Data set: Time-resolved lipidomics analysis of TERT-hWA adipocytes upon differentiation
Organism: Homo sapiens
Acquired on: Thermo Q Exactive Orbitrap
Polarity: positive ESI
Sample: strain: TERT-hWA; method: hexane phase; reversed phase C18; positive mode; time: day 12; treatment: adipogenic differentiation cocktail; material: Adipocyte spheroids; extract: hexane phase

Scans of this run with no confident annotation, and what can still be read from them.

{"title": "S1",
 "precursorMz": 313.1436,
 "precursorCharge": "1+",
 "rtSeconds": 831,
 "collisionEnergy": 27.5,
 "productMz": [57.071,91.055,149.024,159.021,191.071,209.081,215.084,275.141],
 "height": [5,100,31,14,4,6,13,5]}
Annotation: [M+H]+ of C19H20O4; probably Benzyl butyl phthalate, CCCCOC(=O)c1ccccc1C(=O)OCc1ccccc1 or a near isomer. Class: Benzene and substituted derivatives. Confidence 0.83.
Chance of each structure for C19H20O4 [M+H]+: Benzyl butyl phthalate, CCCCOC(=O)c1ccccc1C(=O)OCc1ccccc1, p=83%; none of these, p=17%
Peak formulas, by exact mass: 57.071: C4H9+; 91.055: C7H7+; 149.024: C8H5O3+; 191.071: C11H11O3+; 209.081: C11H13O4+

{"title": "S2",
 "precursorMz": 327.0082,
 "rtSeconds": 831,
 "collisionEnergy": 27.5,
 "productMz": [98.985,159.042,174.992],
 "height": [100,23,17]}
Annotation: Best ion formula, uncertain: C9H19Cl3O4P+.

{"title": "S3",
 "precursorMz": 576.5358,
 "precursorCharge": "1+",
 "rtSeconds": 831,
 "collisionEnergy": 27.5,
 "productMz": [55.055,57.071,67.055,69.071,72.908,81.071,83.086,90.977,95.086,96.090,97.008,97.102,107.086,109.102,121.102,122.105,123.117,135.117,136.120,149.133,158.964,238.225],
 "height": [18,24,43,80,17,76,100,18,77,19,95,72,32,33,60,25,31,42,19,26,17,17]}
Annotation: Best ion formula, uncertain: C37H70NO3+. Confidence 0.64.
Chance of each structure for C37H66O3 [M+NH4]+: heptatriaconta-9,28-diene-18,19,20-trione, CCCCCCCCC=CCCCCCCCC(=O)C(=O)C(=O)CCCCCCCC=CCCCCCCCC, p=4%; Epomusenin A, CCCCCCCCCCCCC=CCCC1OC1CCCCCCCCCCCCCCC1=CC(C)OC1=O, p=3%; CCC=CCC=CCC=CCCCCCCCCOC(=O)OCCCCCCCCC=CCCCCCCCC, p=3%; none of these, p=90%
Peak formulas, by exact mass: 55.055: C4H7+; 57.071: C4H9+; 67.055: C5H7+; 69.071: C5H9+; 81.071: C6H9+; 83.086: C6H11+; 95.086: C7H11+; 97.102: C7H13+; 107.086: C8H11+; 109.102: C8H13+; 121.102: C9H13+; 123.117: C9H15+; 135.117: C10H15+; 149.133: C11H17+

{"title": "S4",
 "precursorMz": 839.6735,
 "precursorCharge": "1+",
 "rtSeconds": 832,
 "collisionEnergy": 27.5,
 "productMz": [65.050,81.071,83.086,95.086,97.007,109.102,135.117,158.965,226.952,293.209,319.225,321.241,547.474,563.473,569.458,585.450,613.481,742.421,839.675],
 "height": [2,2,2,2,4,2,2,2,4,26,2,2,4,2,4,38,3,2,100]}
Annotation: Best ion formula, uncertain: C51H92NaO7+.
Peak formulas, by exact mass: 81.071: C6H9+; 83.086: C6H11+; 95.086: C7H11+; 109.102: C8H13+; 135.117: C10H15+; 293.209: C16H30NaO3+; 319.225: C18H32NaO3+; 321.241: C18H34NaO3+; 585.450: C35H62NaO5+; 613.481: C37H66NaO5+; 839.675: C51H92NaO7+ (precursor)

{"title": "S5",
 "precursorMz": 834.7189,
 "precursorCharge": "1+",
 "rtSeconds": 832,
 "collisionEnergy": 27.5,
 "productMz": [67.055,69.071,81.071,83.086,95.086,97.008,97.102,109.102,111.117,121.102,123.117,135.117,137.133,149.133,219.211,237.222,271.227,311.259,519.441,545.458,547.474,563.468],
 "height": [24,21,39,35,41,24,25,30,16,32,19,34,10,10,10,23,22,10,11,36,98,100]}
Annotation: Best ion formula, uncertain: C51H96NO7+.
Peak formulas, by exact mass: 67.055: C5H7+; 69.071: C5H9+; 81.071: C6H9+; 83.086: C6H11+; 95.086: C7H11+; 97.102: C7H13+; 109.102: C8H13+; 111.117: C8H15+; 121.102: C9H13+; 123.117: C9H15+; 135.117: C10H15+; 137.133: C10H17+; 149.133: C11H17+; 219.211: C16H27+; 237.222: C16H29O+; 271.227: C16H31O3+; 311.259: C19H35O3+; 545.458: C35H61O4+; 547.474: C35H63O4+; 563.468: C35H63O5+

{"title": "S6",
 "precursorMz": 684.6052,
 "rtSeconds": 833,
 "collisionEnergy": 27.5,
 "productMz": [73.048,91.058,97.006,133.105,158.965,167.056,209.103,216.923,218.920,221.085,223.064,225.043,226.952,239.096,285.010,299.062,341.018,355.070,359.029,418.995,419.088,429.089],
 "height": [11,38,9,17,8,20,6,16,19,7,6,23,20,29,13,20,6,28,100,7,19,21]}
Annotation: Likely siloxane background ion. Confidence 0.95. The spectrum may be mixed.

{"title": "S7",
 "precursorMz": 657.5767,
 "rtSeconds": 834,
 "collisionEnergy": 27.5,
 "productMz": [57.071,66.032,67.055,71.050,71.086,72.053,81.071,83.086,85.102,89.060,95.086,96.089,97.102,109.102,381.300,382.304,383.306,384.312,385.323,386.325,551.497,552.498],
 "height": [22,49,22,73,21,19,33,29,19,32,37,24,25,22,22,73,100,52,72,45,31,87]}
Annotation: Small ions: 109.102 C8H13+, 97.102 C7H13+, 95.086 C7H11+, 89.060 C4H9O2+, 85.102 C6H13+, 83.086 C6H11+, 81.071 C6H9+, 71.086 C5H11+, 71.050 C4H7O+, 67.055 C5H7+, 57.071 C4H9+. No formula scored well. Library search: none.

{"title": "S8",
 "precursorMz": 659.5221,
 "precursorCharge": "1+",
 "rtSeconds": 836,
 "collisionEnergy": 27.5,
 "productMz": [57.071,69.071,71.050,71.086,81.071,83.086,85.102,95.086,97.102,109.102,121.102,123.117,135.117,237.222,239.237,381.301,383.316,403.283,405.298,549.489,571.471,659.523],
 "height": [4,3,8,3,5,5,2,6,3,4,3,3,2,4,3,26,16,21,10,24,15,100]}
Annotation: Best ion formula, uncertain: C39H72NaO6+.
Peak formulas, by exact mass: 57.071: C4H9+; 69.071: C5H9+; 71.050: C4H7O+; 71.086: C5H11+; 81.071: C6H9+; 83.086: C6H11+; 85.102: C6H13+; 95.086: C7H11+; 97.102: C7H13+; 109.102: C8H13+; 121.102: C9H13+; 123.117: C9H15+; 135.117: C10H15+; 237.222: C16H29O+; 239.237: C16H31O+; 403.283: C23H40NaO4+; 405.298: C23H42NaO4+; 571.471: C35H64NaO4+; 659.523: C39H72NaO6+ (precursor)
